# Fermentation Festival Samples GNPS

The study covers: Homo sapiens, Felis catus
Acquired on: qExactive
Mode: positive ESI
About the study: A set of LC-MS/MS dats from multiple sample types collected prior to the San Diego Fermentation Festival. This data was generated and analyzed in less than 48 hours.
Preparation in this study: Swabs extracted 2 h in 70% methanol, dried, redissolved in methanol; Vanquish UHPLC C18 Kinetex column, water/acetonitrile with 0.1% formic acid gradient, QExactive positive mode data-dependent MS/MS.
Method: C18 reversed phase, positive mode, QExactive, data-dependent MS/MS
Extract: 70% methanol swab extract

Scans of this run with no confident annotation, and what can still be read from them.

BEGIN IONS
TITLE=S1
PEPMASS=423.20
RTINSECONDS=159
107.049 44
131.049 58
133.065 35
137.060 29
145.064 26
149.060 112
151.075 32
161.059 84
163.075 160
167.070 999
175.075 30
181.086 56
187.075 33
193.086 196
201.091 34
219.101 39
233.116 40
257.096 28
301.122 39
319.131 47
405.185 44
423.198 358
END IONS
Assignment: Unassigned.

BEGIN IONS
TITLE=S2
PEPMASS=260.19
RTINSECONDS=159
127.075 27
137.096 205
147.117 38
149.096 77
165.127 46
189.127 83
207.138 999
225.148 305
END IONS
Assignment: Unknown.

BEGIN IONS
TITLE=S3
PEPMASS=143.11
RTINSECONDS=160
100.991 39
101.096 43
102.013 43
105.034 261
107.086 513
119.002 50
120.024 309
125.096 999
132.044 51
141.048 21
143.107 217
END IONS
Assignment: Unassigned.

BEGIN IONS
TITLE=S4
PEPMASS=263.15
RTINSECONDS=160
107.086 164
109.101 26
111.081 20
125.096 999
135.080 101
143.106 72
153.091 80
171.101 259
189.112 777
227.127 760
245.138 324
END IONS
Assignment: Fragments with one fitting formula: 171.101 C9H15O3+, 143.106 C8H15O2+, 125.096 C8H13O+.

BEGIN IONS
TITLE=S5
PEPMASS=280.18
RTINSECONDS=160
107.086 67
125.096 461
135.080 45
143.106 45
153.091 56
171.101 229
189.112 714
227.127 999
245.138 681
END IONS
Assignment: Fragments with one fitting formula: 107.086 C8H11+.

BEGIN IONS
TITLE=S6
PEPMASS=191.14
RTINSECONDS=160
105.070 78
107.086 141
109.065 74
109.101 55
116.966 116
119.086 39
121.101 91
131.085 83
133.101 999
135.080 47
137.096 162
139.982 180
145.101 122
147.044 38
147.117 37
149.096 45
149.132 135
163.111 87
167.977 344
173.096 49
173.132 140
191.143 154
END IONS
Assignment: Fragments with one fitting formula: 149.132 C11H17+, 145.101 C11H13+, 133.101 C10H13+, 131.085 C10H11+, 109.101 C8H13+.

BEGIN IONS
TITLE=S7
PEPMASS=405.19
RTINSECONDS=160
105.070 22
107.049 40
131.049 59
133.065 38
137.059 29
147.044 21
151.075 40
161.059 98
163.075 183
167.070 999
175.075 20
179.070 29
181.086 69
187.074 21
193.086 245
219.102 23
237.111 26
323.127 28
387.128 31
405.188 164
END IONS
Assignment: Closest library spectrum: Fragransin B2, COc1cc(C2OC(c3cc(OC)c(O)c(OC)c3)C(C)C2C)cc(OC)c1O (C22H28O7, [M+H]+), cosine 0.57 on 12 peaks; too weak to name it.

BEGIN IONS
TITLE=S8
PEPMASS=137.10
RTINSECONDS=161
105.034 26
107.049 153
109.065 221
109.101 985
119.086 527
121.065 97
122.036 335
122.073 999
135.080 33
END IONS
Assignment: No annotation.

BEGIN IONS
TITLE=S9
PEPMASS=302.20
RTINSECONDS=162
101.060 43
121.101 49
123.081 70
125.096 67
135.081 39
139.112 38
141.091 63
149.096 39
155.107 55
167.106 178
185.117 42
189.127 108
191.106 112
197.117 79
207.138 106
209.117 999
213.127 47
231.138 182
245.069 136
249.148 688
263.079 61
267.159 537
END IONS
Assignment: Fragments with one fitting formula: 125.096 C8H13O+, 123.081 C8H11O+.

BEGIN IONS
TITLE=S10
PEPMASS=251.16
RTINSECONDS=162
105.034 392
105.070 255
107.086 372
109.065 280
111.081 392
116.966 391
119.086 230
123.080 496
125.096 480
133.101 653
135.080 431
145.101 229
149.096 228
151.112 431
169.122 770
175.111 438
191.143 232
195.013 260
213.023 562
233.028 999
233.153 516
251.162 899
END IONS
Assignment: Fragments with one fitting formula: 125.096 C8H13O+, 111.081 C7H11O+.

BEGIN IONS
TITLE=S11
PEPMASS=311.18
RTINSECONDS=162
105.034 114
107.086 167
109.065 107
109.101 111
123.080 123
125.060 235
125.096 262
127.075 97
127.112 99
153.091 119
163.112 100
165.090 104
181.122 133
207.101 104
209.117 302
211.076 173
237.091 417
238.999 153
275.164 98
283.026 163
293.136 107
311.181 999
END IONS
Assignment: Fragments with one fitting formula: 163.112 C11H15O+, 127.112 C8H15O+, 127.075 C7H11O2+, 125.096 C8H13O+, 125.060 C7H9O2+, 123.080 C8H11O+, 109.101 C8H13+, 109.065 C7H9O+, 107.086 C8H11+.

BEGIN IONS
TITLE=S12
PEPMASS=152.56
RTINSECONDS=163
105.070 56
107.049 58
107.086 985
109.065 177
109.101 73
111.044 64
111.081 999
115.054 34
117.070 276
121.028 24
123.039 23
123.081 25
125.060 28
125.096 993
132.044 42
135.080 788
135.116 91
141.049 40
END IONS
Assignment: No annotation.

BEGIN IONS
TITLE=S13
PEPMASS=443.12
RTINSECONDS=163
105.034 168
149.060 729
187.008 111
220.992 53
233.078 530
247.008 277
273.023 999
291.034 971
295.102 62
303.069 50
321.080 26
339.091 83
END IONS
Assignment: Not annotated.

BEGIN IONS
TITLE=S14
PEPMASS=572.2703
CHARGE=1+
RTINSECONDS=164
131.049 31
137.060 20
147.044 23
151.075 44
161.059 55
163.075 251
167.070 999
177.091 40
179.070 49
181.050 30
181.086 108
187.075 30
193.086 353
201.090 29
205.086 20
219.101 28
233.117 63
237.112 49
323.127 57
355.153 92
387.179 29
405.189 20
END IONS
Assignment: Unknown.

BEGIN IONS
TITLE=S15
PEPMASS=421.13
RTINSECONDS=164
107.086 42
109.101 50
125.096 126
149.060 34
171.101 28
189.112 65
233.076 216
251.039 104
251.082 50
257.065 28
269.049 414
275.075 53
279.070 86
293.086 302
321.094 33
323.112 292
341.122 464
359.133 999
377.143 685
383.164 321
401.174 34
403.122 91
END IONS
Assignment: Fragments with one fitting formula: 125.096 C8H13O+, 109.101 C8H13+.

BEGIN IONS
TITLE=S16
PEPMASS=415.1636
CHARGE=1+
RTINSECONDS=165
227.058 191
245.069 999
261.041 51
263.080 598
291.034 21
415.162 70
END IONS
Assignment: Unassigned.

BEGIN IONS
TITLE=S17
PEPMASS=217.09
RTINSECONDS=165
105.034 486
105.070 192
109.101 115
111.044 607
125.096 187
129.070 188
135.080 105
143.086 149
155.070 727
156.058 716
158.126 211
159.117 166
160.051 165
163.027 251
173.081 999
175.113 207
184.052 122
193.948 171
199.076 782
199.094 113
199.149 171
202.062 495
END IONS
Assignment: Fragments with one fitting formula: 155.070 C8H11O3+, 125.096 C8H13O+, 111.044 C6H7O2+, 109.101 C8H13+.

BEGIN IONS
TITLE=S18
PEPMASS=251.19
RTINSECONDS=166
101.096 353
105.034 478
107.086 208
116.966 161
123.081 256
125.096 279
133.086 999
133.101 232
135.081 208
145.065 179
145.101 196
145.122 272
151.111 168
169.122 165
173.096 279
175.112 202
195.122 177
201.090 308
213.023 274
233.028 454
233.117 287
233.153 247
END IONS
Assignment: Fragments with one fitting formula: 101.096 C6H13O+.

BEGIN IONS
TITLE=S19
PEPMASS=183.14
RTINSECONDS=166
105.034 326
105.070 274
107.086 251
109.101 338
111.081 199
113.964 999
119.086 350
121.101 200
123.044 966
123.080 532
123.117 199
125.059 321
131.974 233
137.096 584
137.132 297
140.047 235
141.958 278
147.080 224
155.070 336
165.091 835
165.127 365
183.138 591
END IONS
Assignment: Fragments with one fitting formula: 111.081 C7H11O+, 109.101 C8H13+, 107.086 C8H11+.

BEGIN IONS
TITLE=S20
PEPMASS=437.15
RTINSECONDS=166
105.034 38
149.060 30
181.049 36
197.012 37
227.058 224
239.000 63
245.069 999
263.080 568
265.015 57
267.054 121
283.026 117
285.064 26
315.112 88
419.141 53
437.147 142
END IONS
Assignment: Not annotated.

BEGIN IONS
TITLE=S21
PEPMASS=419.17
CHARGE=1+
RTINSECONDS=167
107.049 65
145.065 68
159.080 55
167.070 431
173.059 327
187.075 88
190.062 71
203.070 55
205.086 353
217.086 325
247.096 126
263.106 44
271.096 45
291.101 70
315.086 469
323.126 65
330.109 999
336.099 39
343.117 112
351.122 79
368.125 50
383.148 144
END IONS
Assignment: Fragments with one fitting formula: 107.049 C7H7O+. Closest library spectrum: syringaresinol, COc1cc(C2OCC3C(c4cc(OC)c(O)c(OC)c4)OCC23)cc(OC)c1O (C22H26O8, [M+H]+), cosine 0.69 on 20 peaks; too weak to name it.

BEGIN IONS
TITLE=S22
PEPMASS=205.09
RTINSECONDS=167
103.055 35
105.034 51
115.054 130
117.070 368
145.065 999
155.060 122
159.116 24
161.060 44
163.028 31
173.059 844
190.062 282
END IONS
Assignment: Likely calcium adduct ion: CaC11H17O+. Estimated probability 0.55.
